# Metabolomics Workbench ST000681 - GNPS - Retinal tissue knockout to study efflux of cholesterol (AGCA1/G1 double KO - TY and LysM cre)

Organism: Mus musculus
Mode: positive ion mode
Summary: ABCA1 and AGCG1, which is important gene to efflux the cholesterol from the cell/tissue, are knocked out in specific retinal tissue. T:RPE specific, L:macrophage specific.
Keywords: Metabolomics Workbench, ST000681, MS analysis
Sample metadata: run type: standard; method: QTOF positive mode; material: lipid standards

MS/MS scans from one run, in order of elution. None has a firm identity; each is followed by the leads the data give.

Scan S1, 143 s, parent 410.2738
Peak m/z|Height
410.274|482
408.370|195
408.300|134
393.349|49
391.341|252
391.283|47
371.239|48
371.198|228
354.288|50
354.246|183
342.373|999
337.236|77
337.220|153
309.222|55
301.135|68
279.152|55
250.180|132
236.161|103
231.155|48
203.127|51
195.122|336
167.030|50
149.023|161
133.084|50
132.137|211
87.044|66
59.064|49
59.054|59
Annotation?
By mass alone: 132.137 C7H18NO+, 87.044 C4H7O2+.

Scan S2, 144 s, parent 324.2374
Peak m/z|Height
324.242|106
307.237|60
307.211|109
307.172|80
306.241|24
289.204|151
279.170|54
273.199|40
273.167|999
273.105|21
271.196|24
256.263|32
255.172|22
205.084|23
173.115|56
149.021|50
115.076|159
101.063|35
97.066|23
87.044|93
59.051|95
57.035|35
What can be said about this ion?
Tentative formulas, best first: C15H34NO6+ (26% of fragment height). Mass differences fit NH3 to 307.211. By mass alone: 87.044 C4H7O2+.

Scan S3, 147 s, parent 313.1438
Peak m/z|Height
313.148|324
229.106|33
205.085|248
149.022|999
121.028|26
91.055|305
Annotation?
[M+H]+ of C19H20O4; probably Benzyl butyl phthalate, CCCCOC(=O)c1ccccc1C(=O)OCc1ccccc1 or a near isomer. Class: Benzene and substituted derivatives. Confidence 0.81.
Structure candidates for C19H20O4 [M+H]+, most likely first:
  Benzyl butyl phthalate, CCCCOC(=O)c1ccccc1C(=O)OCc1ccccc1: 45%
  not listed: 55%
Peak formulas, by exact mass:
  91.055 C7H7+
  149.022 C8H5O3+
  205.085 C12H13O3+

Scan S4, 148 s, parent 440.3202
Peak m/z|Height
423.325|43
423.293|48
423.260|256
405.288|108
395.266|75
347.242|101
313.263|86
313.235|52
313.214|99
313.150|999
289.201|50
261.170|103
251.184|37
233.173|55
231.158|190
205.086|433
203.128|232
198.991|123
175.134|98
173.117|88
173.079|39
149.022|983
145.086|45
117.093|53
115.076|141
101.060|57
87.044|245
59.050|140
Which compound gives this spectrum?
By mass alone: 87.044 C4H7O2+, 59.050 C3H7O+.

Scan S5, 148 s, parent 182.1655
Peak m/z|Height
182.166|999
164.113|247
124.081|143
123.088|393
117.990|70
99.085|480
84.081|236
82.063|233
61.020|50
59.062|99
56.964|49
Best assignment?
Ion formula probably C10H20N3+. This scan alone may not settle the call. Much of the strong signal is not assigned to this ion.

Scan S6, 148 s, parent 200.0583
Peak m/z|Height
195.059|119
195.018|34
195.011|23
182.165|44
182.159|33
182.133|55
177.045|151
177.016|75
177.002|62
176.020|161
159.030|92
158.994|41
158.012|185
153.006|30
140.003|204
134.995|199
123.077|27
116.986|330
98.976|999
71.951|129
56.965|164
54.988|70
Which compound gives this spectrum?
Likely calcium adduct ion: CaC7H14NO3+. Confidence 0.80.

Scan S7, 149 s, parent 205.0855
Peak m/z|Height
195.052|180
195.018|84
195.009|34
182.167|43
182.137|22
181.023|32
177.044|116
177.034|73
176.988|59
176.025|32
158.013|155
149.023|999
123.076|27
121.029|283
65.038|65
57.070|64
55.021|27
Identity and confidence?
Ion formula C12H13O3+; adduct and structure open. Confidence 0.99.
Structure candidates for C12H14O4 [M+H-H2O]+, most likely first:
  Monobutyl phthalate, CCCCOC(=O)c1ccccc1C(=O)O: 29%
  not listed: 71%
Peak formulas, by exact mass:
  57.070 C4H9+
  65.038 C5H5+
  121.029 C7H5O2+ (loss of C5H8O)
  149.023 C8H5O3+ (loss of C4H8)

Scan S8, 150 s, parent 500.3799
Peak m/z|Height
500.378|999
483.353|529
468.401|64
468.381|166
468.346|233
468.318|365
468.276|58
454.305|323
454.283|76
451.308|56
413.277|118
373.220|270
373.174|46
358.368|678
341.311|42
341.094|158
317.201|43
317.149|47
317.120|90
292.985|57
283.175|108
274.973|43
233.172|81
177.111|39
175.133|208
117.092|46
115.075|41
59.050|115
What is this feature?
Ion formula probably C24H54NO9+. This spectrum alone may not be enough to confirm it.

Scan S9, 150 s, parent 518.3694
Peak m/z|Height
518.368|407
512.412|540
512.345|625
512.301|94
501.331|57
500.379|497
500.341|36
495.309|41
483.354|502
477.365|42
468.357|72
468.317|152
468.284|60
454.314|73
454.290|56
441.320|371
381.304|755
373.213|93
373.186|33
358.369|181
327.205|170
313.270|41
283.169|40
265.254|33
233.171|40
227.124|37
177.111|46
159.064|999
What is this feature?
Ion formula probably C27H52NO8+. Confidence 0.58.
Peak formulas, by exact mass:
  159.064 C7H11O4+
  358.369 C22H48NO2+
  441.320 C25H45O6+ (loss of C2H7NO2)
  454.314 C25H44NO6+ (loss of C2H8O2)
  518.368 C27H52NO8+ precursor

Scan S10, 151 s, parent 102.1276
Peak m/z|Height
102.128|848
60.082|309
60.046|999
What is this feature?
Ion formula probably C6H16N+.

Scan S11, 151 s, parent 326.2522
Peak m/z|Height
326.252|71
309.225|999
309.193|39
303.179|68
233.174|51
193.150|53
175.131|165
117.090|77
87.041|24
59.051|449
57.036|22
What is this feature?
Ion formula probably C15H36NO6+. This scan alone may not settle the call. Confidence 0.71.
Structure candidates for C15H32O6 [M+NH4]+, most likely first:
  PPG (5), CC(O)COC(C)COC(C)COC(C)COC(C)CO: 8%
  OCCCOCCCOCCCOCCCOCCCO: 8%
  not listed: 84%
Peak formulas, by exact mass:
  117.090 C6H13O2+
  233.174 C12H25O4+ (loss of C3H11NO2)
  309.225 C15H33O6+ (loss of NH3)
  326.252 C15H36NO6+ precursor

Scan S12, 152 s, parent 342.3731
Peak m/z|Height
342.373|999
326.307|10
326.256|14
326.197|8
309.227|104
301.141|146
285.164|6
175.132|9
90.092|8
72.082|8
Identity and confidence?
By mass alone: 90.092 C4H12NO+, 72.082 C4H10N+.

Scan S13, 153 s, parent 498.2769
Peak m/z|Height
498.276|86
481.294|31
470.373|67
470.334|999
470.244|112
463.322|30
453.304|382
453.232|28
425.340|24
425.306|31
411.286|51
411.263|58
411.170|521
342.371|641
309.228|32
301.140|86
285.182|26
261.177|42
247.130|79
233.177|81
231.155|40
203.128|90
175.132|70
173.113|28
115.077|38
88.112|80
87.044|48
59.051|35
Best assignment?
Mass differences fit C2H4 to 470.244. By mass alone: 88.112 C5H14N+.

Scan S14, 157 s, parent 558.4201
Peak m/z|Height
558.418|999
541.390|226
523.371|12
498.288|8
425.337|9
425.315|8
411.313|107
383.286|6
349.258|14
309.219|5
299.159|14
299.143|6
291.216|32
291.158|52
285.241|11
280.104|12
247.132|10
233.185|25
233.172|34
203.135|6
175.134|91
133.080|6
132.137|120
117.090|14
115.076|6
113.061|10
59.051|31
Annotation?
Ion formula probably C27H60NO10+. This spectrum alone may not be enough to confirm it. Confidence 0.60.
Peak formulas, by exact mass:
  117.090 C6H13O2+
  175.134 C9H19O3+
  247.132 C15H19O3+
  285.241 C17H33O3+
  291.158 C17H23O4+
  291.216 C15H31O5+
  411.313 C24H43O5+
  541.390 C27H57O10+ (loss of NH3)
  558.418 C27H60NO10+ precursor

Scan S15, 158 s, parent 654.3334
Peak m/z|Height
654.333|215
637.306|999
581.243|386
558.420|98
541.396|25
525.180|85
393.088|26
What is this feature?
[M+NH4]+ of C33H50O8P2; best candidate, uncertain: CC(C)(C)c1ccc(OP2(=O)OCC3(CO2)COP(=O)(Oc2ccc(C(C)(C)C)cc2C(C)(C)C)OC3)c(C(C)(C)C)c1. Confidence 0.63.
Structure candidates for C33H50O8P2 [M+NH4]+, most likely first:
  CC(C)(C)c1ccc(OP2(=O)OCC3(CO2)COP(=O)(Oc2ccc(C(C)(C)C)cc2C(C)(C)C)OC3)c(C(C)(C)C)c1: 63%
  not listed: 37%
Peak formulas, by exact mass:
  525.180 C25H35O8P2+
  581.243 C29H43O8P2+ (loss of C4H11N)
  637.306 C33H51O8P2+ (loss of NH3)
  654.333 C33H54NO8P2+ precursor
